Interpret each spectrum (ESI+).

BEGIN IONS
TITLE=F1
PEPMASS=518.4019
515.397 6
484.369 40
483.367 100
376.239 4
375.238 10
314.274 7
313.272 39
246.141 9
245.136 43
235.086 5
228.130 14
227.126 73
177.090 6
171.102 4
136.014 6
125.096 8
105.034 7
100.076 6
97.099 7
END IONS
Losses from the precursor: H2O + NH3 to 483.367. Ion formula probably C28H56NO7+. tR 470 s.

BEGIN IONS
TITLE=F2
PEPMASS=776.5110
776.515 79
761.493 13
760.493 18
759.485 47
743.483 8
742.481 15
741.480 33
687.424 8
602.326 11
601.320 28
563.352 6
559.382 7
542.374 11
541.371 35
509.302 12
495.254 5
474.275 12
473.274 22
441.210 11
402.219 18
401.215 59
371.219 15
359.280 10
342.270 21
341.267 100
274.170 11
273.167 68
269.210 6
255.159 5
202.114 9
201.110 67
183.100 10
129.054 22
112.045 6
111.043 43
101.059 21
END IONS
Losses from the precursor: NH3 to 759.485. C40H74NO13+; most likely C40H70O13 as [M+NH4]+. No structure assigned. Estimated probability 0.82. tR 466 s.

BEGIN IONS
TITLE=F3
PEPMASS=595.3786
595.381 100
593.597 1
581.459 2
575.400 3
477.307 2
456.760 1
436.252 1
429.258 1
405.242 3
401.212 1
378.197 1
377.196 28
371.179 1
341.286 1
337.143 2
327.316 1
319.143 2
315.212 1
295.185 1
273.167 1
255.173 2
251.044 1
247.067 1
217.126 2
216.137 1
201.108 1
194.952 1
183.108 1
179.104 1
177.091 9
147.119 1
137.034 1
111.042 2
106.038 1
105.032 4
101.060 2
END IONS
Ion formula probably C31H56NaO9+. Another ion of the same compound would help confirm this. Estimated probability 0.75. tR 452 s.

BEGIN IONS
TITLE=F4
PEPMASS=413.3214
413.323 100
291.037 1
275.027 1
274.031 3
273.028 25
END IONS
Ion formula probably C22H46NaO5+. Another ion of the same compound would help confirm this. tR 443 s.

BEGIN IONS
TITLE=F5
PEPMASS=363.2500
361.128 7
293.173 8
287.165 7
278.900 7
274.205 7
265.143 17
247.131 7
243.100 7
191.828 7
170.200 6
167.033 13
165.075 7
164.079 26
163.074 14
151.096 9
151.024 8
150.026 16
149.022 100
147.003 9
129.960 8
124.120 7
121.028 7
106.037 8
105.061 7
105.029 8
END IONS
[M+H]+ of C22H34O4; a weak lead is Diheptyl phthalate, CCCCCCCOC(=O)c1ccccc1C(=O)OCCCCCCC or something close to it. Likely class: Benzene and substituted derivatives. Estimated probability 0.52. tR 472 s.
Candidates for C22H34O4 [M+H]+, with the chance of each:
diheptyl benzene-1,4-dicarboxylate, CCCCCCCOC(=O)c1ccc(C(=O)OCCCCCCC)cc1 9%
bis(5-methylhexyl) benzene-1,4-dicarboxylate, CC(C)CCCCOC(=O)c1ccc(C(=O)OCCCCC(C)C)cc1 5%
Diheptyl phthalate, CCCCCCCOC(=O)c1ccccc1C(=O)OCCCCCCC 5%
bis(2,4-dimethylpentan-3-yl) benzene-1,4-dicarboxylate, CC(C)C(OC(=O)c1ccc(C(=O)OC(C(C)C)C(C)C)cc1)C(C)C 5%
bis(2-methylhexyl) benzene-1,4-dicarboxylate, CCCCC(C)COC(=O)c1ccc(C(=O)OCC(C)CCCC)cc1 3%
something else 73%

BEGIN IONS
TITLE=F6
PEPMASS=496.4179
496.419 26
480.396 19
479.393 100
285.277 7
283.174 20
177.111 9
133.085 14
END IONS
Losses from the precursor: NH3 to 479.393. [M+NH4]+ of C26H54O7; a weak lead is 3,6,9,12,15,18-Hexaoxadotriacontan-1-ol, CCCCCCCCCCCCCCOCCOCCOCCOCCOCCOCCO or something close to it. Likely class: Organooxygen compounds. Estimated probability 0.67. tR 441 s.
Candidates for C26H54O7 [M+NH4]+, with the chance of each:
3,6,9,12,15,18-Hexaoxadotriacontan-1-ol, CCCCCCCCCCCCCCOCCOCCOCCOCCOCCOCCO 67%
something else 33%

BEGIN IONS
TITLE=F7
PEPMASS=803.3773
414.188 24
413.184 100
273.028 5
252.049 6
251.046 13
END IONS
Ion formula probably C44H62NaO8P2+. Estimated probability 0.65. tR 446 s.

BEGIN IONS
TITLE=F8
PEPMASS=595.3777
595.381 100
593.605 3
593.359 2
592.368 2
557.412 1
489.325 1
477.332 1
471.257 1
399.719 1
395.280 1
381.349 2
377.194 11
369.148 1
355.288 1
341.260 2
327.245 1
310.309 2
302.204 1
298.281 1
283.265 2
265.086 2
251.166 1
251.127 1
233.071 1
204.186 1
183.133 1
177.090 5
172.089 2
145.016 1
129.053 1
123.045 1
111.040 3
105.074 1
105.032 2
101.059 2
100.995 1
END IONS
Ion formula probably C31H56NaO9+. Another ion of the same compound would help confirm this. Estimated probability 0.73. tR 452 s.

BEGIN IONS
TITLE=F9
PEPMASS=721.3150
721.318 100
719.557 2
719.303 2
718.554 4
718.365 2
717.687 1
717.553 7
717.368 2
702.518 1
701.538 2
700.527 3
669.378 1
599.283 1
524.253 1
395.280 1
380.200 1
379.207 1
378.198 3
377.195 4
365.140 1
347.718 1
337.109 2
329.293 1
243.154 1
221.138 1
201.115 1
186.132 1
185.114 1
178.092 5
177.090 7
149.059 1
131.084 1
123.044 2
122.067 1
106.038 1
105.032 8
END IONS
C38H50NaO12+; most likely C38H50O12 as [M+Na]+. No structure assigned. This scan alone may not settle the call. Estimated probability 0.74. tR 435 s.

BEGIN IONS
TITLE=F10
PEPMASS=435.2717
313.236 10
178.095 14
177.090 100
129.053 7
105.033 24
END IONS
Ion formula probably C25H39O6+. Estimated probability 0.60. tR 457 s.

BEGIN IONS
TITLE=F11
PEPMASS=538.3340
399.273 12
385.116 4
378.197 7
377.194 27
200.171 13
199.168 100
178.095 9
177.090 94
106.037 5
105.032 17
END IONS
C29H48NO8+; most likely C29H44O8 as [M+NH4]+. No structure assigned. Estimated probability 0.86. tR 456 s.

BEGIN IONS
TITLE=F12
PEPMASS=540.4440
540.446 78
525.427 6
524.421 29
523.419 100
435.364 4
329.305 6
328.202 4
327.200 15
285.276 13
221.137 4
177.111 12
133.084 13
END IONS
Losses from the precursor: NH3 to 523.419. [M+NH4]+ of C28H58O8; a weak lead is CCCCCCCCCCCCCCOCCOCCOCCOCCOCCOCCOCCO or something close to it. Estimated probability 0.65. tR 440 s.
Candidates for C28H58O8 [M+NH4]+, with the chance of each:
CCCCCCCCCCCCCCOCCOCCOCCOCCOCCOCCOCCO 65%
something else 35%

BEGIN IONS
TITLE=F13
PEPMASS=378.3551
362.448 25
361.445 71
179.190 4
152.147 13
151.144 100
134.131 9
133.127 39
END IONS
Ion formula C21H48NO4+; adduct and structure open. This scan alone may not settle the call. Much of the strong signal is not assigned to this ion. tR 463 s.

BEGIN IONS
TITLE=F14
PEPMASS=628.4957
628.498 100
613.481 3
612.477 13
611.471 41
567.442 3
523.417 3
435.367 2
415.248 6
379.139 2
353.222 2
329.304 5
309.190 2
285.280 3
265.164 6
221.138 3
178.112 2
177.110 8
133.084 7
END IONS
Losses from the precursor: NH3 to 611.471. C32H70NO10+; most likely C32H66O10 as [M+NH4]+. No structure assigned. Likely class: Organooxygen compounds. Estimated probability 0.71. tR 438 s.
Candidates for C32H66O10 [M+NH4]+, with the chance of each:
CCCCCCCCCCCCCCOCCOCCOCCOCCOCCOCCOCCOCCOCCO 53%
something else 47%

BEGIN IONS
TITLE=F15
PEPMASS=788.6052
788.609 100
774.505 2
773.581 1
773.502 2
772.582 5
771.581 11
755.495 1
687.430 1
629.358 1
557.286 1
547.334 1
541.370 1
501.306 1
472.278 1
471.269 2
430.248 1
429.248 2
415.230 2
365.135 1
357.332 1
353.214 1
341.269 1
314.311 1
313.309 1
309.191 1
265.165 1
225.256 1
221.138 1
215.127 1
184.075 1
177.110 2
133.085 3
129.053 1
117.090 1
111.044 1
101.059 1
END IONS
Losses from the precursor: NH3 to 771.581. Ion formula probably C40H86NO13+. This scan alone may not settle the call. Estimated probability 0.65. tR 471 s.

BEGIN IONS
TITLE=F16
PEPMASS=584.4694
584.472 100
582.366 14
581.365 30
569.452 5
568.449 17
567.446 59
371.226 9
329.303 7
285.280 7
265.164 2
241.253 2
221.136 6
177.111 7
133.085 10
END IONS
[M+NH4]+ of C30H62O9; a weak lead is CCCCCCCCCCCCCCOCCOCCOCCOCCOCCOCCOCCOCCO or something close to it. Estimated probability 0.70. tR 438 s.
Candidates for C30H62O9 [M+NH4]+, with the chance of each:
CCCCCCCCCCCCCCOCCOCCOCCOCCOCCOCCOCCOCCO 70%
something else 30%

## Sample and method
Source: Homo sapiens
Mass spectrometer: maXis
Sample: material: skin swab
Study: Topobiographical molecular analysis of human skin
